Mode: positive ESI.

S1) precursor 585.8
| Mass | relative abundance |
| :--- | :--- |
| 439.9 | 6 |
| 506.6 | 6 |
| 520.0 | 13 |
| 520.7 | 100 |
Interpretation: Likely inorganic or metal-containing ion. Estimated probability 0.65. Elutes at 818 s.

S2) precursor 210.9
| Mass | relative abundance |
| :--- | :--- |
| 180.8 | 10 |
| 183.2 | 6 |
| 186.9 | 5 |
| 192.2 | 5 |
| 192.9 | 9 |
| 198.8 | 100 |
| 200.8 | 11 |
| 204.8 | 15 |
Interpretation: Likely inorganic or metal-containing ion. Estimated probability 0.65. Elutes at 100 s.

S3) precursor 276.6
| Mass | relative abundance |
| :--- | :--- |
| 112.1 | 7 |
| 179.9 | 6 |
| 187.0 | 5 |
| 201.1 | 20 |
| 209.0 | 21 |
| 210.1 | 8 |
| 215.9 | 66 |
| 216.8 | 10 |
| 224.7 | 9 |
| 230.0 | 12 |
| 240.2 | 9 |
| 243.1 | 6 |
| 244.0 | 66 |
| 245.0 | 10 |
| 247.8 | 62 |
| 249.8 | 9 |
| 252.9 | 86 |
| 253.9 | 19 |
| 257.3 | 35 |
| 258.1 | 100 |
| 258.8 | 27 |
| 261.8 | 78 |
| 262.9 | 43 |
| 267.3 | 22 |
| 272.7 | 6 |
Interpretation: Likely inorganic or metal-containing ion. Estimated probability 0.65. Elutes at 91 s.

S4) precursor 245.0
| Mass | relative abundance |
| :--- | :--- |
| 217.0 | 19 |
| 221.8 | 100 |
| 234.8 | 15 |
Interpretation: Likely inorganic or metal-containing ion. Estimated probability 0.65. Elutes at 82 s.

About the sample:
Organism: Okeania lorea
Mass spectrometer: LTQ Advantage Max spectrometer
Study design: Cyanobacterial samples identified as Okeania lorea were analysed by LC-MS/MS for GNPS molecular networking.
Method: LTQ Advantage Max
Project: Cyanobacteria, Okeania lorea
